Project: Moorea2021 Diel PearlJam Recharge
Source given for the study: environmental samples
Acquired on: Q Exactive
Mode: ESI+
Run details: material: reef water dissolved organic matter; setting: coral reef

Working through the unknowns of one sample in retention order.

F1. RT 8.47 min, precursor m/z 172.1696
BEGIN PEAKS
Mz 116.1070 Int 18 C6H14NO+ loss of C4H8
Mz 130.1591 Int 19 C8H20N+ loss of C2H2O
Mz 172.1697 Int 100 C10H22NO+ precursor
END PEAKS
C10H22NO+; most likely C10H21NO as [M+H]+. No structure assigned. Likely class: Carboxylic acids and derivatives.
Possible structures for C10H21NO [M+H]+ (probability): 0.39 N,N-Dibutylacetamide, CCCCN(CCCC)C(C)=O; 0.61 other

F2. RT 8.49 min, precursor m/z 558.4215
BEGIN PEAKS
Mz 97.0652 Int 2
Mz 99.0806 Int 5 C6H11O+
Mz 115.0753 Int 14 C6H11O2+
Mz 117.0911 Int 100 C6H13O2+
Mz 157.1244 Int 2
Mz 175.1330 Int 46 C9H19O3+
Mz 233.1747 Int 16 C12H25O4+
Mz 291.2174 Int 3
Mz 309.2279 Int 2
Mz 541.3948 Int 3
END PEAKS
Tentatively PPG (9), CC(O)COC(C)COC(C)COC(C)COC(C)COC(C)COC(C)COC(C)COC(C)CO (C27H56O10, [M+NH4]+). Likely class: Organooxygen compounds.
Possible structures for C27H56O10 [M+NH4]+ (probability): 0.67 PPG (9), CC(O)COC(C)COC(C)COC(C)COC(C)COC(C)COC(C)COC(C)COC(C)CO; 0.33 other

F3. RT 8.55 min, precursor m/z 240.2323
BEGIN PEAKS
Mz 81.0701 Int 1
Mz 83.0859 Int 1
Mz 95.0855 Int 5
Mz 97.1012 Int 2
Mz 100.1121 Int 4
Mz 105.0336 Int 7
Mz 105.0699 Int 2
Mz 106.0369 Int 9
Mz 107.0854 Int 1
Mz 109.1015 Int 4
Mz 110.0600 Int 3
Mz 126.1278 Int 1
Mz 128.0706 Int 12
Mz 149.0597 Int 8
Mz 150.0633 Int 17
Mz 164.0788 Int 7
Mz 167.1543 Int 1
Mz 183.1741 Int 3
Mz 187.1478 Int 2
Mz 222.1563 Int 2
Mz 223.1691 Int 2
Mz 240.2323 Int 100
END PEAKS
Composition C15H30NO+; not identified further. This scan alone may not settle the call.

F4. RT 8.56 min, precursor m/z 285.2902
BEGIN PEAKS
Mz 79.0543 Int 2
Mz 81.0701 Int 14 C6H9+
Mz 93.0698 Int 3
Mz 95.0856 Int 4 C7H11+
Mz 97.0649 Int 5 C6H9O+
Mz 103.0754 Int 6
Mz 105.0700 Int 4 C8H9+
Mz 107.0858 Int 3
Mz 119.0858 Int 3
Mz 121.1016 Int 3
Mz 123.1170 Int 2
Mz 147.1169 Int 7 C11H15+
Mz 148.1120 Int 4
Mz 165.1276 Int 5
Mz 176.1072 Int 7
Mz 208.1334 Int 8
Mz 209.1538 Int 9
Mz 236.1282 Int 6
Mz 240.2324 Int 100 C15H30NO+ loss of C2H7N
Mz 285.2902 Int 58 C17H37N2O+ precursor
END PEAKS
Likely N-[3-(Dimethylamino)propyl]dodecanamide, CCCCCCCCCCCC(=O)NCCCN(C)C or a close isomer (C17H36N2O, [M+H]+).
Possible structures for C17H36N2O [M+H]+ (probability): 0.28 N-[3-(Dimethylamino)propyl]dodecanamide, CCCCCCCCCCCC(=O)NCCCN(C)C; 0.72 other

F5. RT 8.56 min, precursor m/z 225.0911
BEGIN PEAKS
Mz 81.0702 Int 4
Mz 91.0544 Int 9 C7H7+
Mz 93.0700 Int 12 C7H9+
Mz 95.0855 Int 5
Mz 100.1120 Int 9
Mz 105.0336 Int 8 C7H5O+
Mz 107.0492 Int 8 C7H7O+
Mz 107.0856 Int 4
Mz 109.0648 Int 13 C7H9O+
Mz 109.1013 Int 9
Mz 119.0859 Int 5
Mz 121.0649 Int 85 C8H9O+
Mz 121.1011 Int 7
Mz 147.0442 Int 34 C9H7O2+ loss of C6H6
Mz 147.1166 Int 9
Mz 149.0598 Int 18 C9H9O2+ loss of C6H4
Mz 149.0963 Int 100
Mz 165.1273 Int 6
Mz 193.1225 Int 5
Mz 207.0807 Int 41 C15H11O+ loss of H2O
Mz 207.1382 Int 9
Mz 225.0913 Int 27 C15H13O2+ precursor
END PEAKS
Composition C15H13O2+; not identified further.

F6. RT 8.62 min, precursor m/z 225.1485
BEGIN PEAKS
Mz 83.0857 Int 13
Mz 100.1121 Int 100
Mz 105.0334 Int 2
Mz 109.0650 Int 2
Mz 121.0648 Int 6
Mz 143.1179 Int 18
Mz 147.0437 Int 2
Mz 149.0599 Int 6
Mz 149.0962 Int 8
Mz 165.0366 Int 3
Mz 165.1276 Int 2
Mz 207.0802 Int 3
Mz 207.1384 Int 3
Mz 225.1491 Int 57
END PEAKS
Composition C13H21O3+; not identified further. This scan alone may not settle the call.

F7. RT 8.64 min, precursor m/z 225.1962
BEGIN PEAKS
Mz 81.0701 Int 2 C6H9+
Mz 83.0856 Int 5 C6H11+
Mz 93.0699 Int 2 C7H9+
Mz 95.0855 Int 2 C7H11+
Mz 98.0963 Int 2 C6H12N+
Mz 100.1121 Int 38 C6H14N+
Mz 105.0337 Int 3 C7H5O+
Mz 107.0855 Int 1
Mz 109.0648 Int 1
Mz 109.1013 Int 2 C8H13+
Mz 121.0650 Int 4 C8H9O+
Mz 133.1012 Int 2 C10H13+ loss of C3H12N2O
Mz 143.1179 Int 6 C7H15N2O+ loss of C6H10
Mz 147.0442 Int 2
Mz 147.1169 Int 2 C11H15+ loss of C2H10N2O
Mz 149.0599 Int 6
Mz 149.0961 Int 5
Mz 165.1279 Int 2 C11H17O+ loss of C2H8N2
Mz 183.1168 Int 3
Mz 207.0805 Int 2
Mz 207.1376 Int 2
Mz 225.1963 Int 100 C13H25N2O+ precursor
END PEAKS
Tentatively Dicyclohexylurea, O=C(NC1CCCCC1)NC1CCCCC1 (C13H24N2O, [M+H]+).
Possible structures for C13H24N2O [M+H]+ (probability): 0.69 Dicyclohexylurea, O=C(NC1CCCCC1)NC1CCCCC1; 0.31 other

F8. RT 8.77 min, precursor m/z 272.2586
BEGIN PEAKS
Mz 86.0601 Int 6 C4H8NO+
Mz 95.0855 Int 3
Mz 100.0759 Int 13 C5H10NO+
Mz 100.1120 Int 2
Mz 107.0857 Int 2
Mz 168.0814 Int 3
Mz 195.1381 Int 7
Mz 205.1221 Int 3
Mz 212.1433 Int 6
Mz 227.1755 Int 5
Mz 237.1483 Int 2
Mz 237.1855 Int 3
Mz 254.1536 Int 8
Mz 254.2480 Int 100 C16H32NO+ loss of H2O
Mz 255.1591 Int 4
Mz 272.2593 Int 26 C16H34NO2+ precursor
END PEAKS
C16H34NO2+; most likely C16H33NO2 as [M+H]+. No structure assigned.

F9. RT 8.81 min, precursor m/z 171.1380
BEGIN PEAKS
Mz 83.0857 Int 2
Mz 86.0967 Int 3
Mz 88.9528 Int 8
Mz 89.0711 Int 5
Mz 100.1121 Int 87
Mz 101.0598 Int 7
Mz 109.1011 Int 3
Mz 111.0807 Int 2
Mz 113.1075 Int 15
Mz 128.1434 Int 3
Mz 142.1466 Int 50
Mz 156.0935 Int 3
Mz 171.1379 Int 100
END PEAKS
C10H19O2+; most likely C10H18O2 as [M+H]+. No structure assigned. Much of the strong signal is not assigned to this ion.

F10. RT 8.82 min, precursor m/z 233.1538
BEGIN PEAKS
Mz 81.0701 Int 11 C6H9+
Mz 93.0699 Int 10 C7H9+
Mz 95.0857 Int 23 C7H11+
Mz 105.0700 Int 23 C8H9+
Mz 119.0493 Int 30 C8H7O+
Mz 119.0857 Int 12 C9H11+
Mz 131.0858 Int 14 C10H11+
Mz 133.1013 Int 9 C10H13+
Mz 145.1016 Int 19 C11H13+ loss of C4H8O2
Mz 157.1014 Int 12 C12H13+ loss of C3H8O2
Mz 159.1172 Int 14 C12H15+ loss of C3H6O2
Mz 171.1171 Int 13 C13H15+ loss of C2H6O2
Mz 171.1381 Int 39
Mz 173.0965 Int 25 C12H13O+ loss of C3H8O
Mz 173.1326 Int 36 C13H17+ loss of C2H4O2
Mz 175.1115 Int 24 C12H15O+ loss of C3H6O
Mz 191.1431 Int 9 C13H19O+ loss of C2H2O
Mz 192.1384 Int 69
Mz 197.1321 Int 14 C15H17+ loss of 2 H2O
Mz 215.1069 Int 100
Mz 215.1419 Int 29
Mz 233.1534 Int 71 C15H21O2+ precursor
END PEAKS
Composition C15H21O2+; not identified further.

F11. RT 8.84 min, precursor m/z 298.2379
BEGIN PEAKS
Mz 95.0858 Int 25 C7H11+
Mz 97.0649 Int 34 C6H9O+
Mz 107.0852 Int 34 C8H11+
Mz 109.1014 Int 41 C8H13+
Mz 121.1011 Int 30 C9H13+
Mz 123.1162 Int 26 C9H15+
Mz 149.0961 Int 68 C10H13O+
Mz 151.1113 Int 38 C10H15O+
Mz 153.0913 Int 24 C9H13O2+
Mz 177.0910 Int 35
Mz 187.1482 Int 22 C14H19+
Mz 193.1589 Int 23 C13H21O+
Mz 195.1007 Int 37
Mz 213.1118 Int 36
Mz 217.1588 Int 53 C15H21O+ loss of C2H11NO2
Mz 221.1538 Int 78 C14H21O2+ loss of C3H11NO
Mz 235.1691 Int 67 C15H23O2+ loss of C2H9NO
Mz 245.1542 Int 32
Mz 263.1632 Int 100
Mz 263.2030 Int 23
Mz 280.2635 Int 22
Mz 281.1743 Int 93
END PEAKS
Tentative composition C17H32NO3+.

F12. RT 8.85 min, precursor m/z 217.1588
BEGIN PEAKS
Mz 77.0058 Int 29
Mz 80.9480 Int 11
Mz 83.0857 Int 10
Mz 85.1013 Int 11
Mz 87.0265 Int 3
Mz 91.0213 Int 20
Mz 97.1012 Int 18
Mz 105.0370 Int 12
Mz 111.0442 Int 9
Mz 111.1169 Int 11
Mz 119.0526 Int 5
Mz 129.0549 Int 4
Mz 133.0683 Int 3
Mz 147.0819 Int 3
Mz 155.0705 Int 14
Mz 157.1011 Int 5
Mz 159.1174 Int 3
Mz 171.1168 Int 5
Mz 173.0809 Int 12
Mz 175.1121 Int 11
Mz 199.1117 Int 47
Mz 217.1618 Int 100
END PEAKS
Mass differences fit C3H6 to 175.1121, C2H6O to 171.1168. Small ions: 171.1168 C13H15+, 159.1174 C12H15+, 157.1011 C12H13+, 111.1169 C8H15+, 97.1012 C7H13+, 85.1013 C6H13+, 83.0857 C6H11+.

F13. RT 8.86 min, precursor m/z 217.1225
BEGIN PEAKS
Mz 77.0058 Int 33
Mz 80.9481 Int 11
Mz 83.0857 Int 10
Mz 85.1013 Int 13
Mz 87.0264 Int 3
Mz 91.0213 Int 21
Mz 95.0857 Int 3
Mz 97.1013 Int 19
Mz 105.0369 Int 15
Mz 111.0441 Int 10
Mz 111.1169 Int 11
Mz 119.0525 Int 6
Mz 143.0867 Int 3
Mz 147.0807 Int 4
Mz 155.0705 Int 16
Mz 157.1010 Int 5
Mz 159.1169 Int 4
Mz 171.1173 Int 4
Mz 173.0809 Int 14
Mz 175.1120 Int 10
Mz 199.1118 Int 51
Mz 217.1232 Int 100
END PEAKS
Composition C14H17O2+; not identified further.

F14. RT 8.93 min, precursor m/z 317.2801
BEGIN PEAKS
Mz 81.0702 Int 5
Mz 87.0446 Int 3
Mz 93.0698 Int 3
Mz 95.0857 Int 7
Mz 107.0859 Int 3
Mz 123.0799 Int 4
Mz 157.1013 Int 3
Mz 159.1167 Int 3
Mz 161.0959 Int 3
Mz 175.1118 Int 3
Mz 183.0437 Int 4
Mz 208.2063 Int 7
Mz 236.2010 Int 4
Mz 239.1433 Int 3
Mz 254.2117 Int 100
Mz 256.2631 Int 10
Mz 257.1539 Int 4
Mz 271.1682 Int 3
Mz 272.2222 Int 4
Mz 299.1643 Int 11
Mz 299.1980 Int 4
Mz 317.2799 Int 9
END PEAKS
Ranked ion formulas (unconfirmed): C17H37N2O3+, score 0.55. Top candidate: [M+H]+ of C17H36N2O3. Assuming C17H37N2O3+: fragment formulas: 272.2222 C15H30NO3+, 256.2631 C16H34NO+, 254.2117 C15H28NO2+, 236.2010 C15H26NO+, 208.2063 C14H26N+, 123.0799 C8H11O+, 95.0857 C7H11+, 81.0702 C6H9+.

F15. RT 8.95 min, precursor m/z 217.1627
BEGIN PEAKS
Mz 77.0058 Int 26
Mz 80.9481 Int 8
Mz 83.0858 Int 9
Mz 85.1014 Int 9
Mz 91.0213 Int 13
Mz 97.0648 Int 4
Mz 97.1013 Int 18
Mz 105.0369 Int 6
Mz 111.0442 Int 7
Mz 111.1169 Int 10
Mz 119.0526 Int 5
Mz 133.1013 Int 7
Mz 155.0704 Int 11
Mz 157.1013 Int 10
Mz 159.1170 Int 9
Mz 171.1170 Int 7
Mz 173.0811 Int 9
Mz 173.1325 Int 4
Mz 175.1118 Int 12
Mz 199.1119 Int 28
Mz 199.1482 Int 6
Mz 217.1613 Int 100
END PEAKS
Tentative composition C12H25OS+. This spectrum alone may not be enough to confirm it.

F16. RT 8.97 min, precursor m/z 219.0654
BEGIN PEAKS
Mz 79.0016 Int 3
Mz 82.9452 Int 7
Mz 90.9765 Int 2
Mz 105.0700 Int 2
Mz 121.1010 Int 4
Mz 135.0437 Int 2
Mz 145.1012 Int 3
Mz 151.0755 Int 100
Mz 159.1170 Int 4
Mz 161.1327 Int 2
Mz 163.0754 Int 4 C10H11O2+ loss of C2O2
Mz 173.1324 Int 3
Mz 177.1273 Int 2
Mz 201.0916 Int 2
Mz 201.1283 Int 5
Mz 201.1634 Int 2
Mz 219.0656 Int 23 C12H11O4+ precursor
END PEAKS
Tentative composition C12H11O4+.

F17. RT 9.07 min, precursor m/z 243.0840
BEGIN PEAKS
Mz 81.0704 Int 2
Mz 105.0701 Int 2
Mz 147.1169 Int 12
Mz 157.1010 Int 2
Mz 165.1274 Int 6
Mz 169.1013 Int 2
Mz 175.1120 Int 3
Mz 183.1169 Int 3
Mz 193.1222 Int 2
Mz 197.1334 Int 2
Mz 211.0580 Int 3
Mz 225.1279 Int 4
Mz 226.0813 Int 100 C15H14S+•
Mz 229.1436 Int 17
Mz 243.0839 Int 67 C15H15OS+ precursor
END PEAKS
Composition C15H15OS+; not identified further. This scan alone may not settle the call.

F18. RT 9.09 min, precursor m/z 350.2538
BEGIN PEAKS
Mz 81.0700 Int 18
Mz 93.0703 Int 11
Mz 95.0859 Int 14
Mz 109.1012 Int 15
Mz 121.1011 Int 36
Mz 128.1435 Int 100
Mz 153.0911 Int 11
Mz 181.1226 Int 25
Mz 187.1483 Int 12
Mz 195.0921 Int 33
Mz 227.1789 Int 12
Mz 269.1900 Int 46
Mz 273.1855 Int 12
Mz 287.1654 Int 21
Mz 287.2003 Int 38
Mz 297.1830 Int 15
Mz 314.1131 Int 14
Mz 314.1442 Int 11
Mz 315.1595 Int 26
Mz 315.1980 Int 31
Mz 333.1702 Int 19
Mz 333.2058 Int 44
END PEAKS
Tentative composition C17H36NO6+. This scan alone may not settle the call.

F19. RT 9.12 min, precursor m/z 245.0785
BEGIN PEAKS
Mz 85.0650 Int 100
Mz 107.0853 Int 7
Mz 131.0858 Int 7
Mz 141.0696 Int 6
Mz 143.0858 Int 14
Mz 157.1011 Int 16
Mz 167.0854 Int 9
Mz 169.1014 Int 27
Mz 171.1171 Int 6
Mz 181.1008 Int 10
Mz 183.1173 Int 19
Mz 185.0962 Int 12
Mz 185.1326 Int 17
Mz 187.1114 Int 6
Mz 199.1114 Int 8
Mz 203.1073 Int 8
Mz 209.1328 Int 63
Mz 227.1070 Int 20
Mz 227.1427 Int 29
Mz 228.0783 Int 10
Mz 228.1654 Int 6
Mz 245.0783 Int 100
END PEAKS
Tentative composition C12H14NaO4+. This scan alone may not settle the call.

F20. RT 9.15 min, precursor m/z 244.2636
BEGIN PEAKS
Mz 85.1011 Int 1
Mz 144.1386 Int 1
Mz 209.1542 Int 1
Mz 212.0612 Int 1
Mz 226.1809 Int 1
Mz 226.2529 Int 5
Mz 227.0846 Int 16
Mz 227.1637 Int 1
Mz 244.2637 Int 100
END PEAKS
Mass differences fit H2O to 226.2529. Small ions: 144.1386 C8H18NO+, 85.1011 C6H13+.

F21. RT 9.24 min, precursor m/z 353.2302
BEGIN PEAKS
Mz 103.0754 Int 100 C5H11O2+
Mz 251.0468 Int 18
Mz 353.2310 Int 12 C18H34NaO5+ precursor
END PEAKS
C18H34NaO5+; most likely C18H34O5 as [M+Na]+. No structure assigned. Another ion of the same compound would help confirm this.

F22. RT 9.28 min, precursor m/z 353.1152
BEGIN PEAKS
Mz 103.0754 Int 100 C5H11O2+
Mz 251.0468 Int 17 C12H12O4P+
END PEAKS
C17H22O6P+; most likely C17H21O6P as [M+H]+. No structure assigned. Likely class: Organic phosphoric acids and derivatives.
Possible structures for C17H21O6P [M+H]+ (probability): 0.18 COCCOCCOP(=O)(Oc1ccccc1)Oc1ccccc1 (in silico); 0.82 other
